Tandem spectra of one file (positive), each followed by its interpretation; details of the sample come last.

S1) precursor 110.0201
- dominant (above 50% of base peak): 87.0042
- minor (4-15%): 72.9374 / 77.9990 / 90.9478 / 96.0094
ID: Likely magnesium adduct ion: MgC2H4N3O+. (p = 0.92). Eluted at 13.7 min.

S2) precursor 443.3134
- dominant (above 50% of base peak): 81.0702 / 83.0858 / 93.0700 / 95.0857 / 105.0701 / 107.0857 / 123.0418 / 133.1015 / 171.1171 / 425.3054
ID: By mass alone: 171.1171 C13H15+, 107.0857 C8H11+, 95.0857 C7H11+, 83.0858 C6H11+, 81.0702 C6H9+. Candidate ion formulas, none certain: C26H44NaO4+ (score 0.45, explains 94%); C23H43N2O6+ (score 0.16, explains 90%). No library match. Eluted at 13.6 min.

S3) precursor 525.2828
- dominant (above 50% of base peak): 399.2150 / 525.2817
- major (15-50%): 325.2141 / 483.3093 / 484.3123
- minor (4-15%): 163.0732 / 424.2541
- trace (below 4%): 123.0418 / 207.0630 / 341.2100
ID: Ion formula probably C29H42NaO7+. (p = 0.64). Eluted at 13.6 min.

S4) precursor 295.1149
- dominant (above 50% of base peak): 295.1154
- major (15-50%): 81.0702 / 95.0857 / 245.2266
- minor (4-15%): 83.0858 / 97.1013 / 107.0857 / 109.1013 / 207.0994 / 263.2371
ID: Ion formula probably C13H20NaO6+. This scan alone may not settle the call. (p = 0.78). Eluted at 13.6 min.

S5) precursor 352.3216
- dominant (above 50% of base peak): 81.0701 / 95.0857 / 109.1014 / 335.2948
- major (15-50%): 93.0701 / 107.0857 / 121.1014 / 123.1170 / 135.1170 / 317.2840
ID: Mass differences fit NH3 to 335.2948, H2O + NH3 to 317.2840. Tentatively the lipid FA 22:3 (C22H38O2, [M+NH4]+). (p = 0.54). Eluted at 13.6 min.

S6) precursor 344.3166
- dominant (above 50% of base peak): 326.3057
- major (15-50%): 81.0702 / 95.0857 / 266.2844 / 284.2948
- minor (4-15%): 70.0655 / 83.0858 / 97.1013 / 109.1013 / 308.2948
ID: Mass differences fit H2O to 326.3057, 2 H2O to 308.2948, C2H4O2 to 284.2948. Likely the lipid Cer 20:0;O2 (C20H41NO3, [M+H]+). (p = 0.89). Eluted at 13.6 min.

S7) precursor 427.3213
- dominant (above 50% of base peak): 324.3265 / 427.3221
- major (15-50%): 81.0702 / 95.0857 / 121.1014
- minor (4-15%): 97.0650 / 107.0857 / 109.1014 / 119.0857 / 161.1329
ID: Ion formula probably C28H43O3+. (p = 0.53). Eluted at 13.6 min.

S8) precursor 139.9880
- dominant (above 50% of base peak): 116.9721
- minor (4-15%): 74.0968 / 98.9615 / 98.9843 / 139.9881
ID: Reads as inorganic or metal-containing ion. (p = 0.80). Eluted at 13.7 min.

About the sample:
Organism: Penicillium
Instrument: Q Exactive
Material: fungal Mycelia
Time: 24 h
Extract: methanol-water (1:1)
Method: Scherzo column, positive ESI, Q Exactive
Title: Tomato Endophyte Positive Mode
Accession: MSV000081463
